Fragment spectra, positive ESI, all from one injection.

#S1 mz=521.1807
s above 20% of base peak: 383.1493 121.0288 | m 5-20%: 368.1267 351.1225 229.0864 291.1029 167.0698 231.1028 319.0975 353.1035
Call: C29H29O9+; most likely C29H28O9 as [M+H]+. No structure assigned. Estimated probability 0.70. Observed at 298 s.
Fragment ions: 383.1493 C22H23O6+; 368.1267 C21H20O6+•; 353.1035 C20H17O6+; 351.1225 C21H19O5+; 319.0975 C20H15O4+; 291.1029 C19H15O3+; 231.1028 C14H15O3+; 229.0864 C14H13O3+; 167.0698 C9H11O3+; 121.0288 C7H5O2+

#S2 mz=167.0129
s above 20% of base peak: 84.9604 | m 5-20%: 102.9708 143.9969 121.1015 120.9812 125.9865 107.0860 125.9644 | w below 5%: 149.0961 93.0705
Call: Reads as inorganic or metal-containing ion. Estimated probability 0.80. Observed at 301 s.

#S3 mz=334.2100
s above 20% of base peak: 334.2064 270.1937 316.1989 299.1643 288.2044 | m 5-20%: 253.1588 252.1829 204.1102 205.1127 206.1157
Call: Mass differences fit H2O to 316.1989, CH2O2 to 288.2044, CH2O2 + H2O to 270.1937. Observed at 295 s.

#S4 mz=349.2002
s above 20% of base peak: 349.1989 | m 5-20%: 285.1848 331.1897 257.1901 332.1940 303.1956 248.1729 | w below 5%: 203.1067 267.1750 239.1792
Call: Mass differences fit H2O to 331.1897, CH2O2 to 303.1956, CH2O2 + H2O to 285.1848. Observed at 294 s.

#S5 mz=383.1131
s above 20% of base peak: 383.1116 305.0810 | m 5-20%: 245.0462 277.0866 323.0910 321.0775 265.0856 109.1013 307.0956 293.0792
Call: The ion is C21H19O7+. A better scan would help confirm this. Estimated probability 0.96. Observed at 298 s.
Fragment ions: 383.1116 precursor; 305.0810 C19H13O4+ (C2H6O3 lost); 277.0866 C18H13O3+; 265.0856 C17H13O3+

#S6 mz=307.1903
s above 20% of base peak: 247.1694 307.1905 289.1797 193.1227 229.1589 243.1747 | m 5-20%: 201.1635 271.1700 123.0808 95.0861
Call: The ion is C18H27O4+. A better scan would help confirm this. Estimated probability 0.98. Observed at 295 s.
Fragment ions: 307.1905 precursor; 289.1797 C18H25O3+ (H2O lost); 271.1700 C18H23O2+ (2 H2O lost); 247.1694 C16H23O2+ (C2H4O2 lost); 243.1747 C17H23O+ (CH2O2 + H2O lost); 229.1589 C16H21O+ (C2H6O3 lost); 201.1635 C15H21+; 193.1227 C12H17O2+; 123.0808 C8H11O+; 95.0861 C7H11+

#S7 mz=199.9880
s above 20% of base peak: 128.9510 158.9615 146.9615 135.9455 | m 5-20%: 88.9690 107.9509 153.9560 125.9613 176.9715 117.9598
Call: Reads as inorganic or metal-containing ion. Estimated probability 0.80. Observed at 296 s.

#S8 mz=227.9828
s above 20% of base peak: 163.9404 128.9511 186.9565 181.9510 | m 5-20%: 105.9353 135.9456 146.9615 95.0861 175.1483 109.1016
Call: Reads as inorganic or metal-containing ion. Estimated probability 0.80. Observed at 297 s.

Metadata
Sample origin: Mus musculus
MS platform: Q Exactive
Study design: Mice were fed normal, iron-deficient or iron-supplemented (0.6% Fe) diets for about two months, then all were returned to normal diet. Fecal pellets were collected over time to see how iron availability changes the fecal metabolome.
This injection: extract: methanol-water (4:1); material: feces; method: C18 reverse phase, ESI positive, Q Exactive, microflow
Data set: 09182020 Mouse diet study microflow
Keywords: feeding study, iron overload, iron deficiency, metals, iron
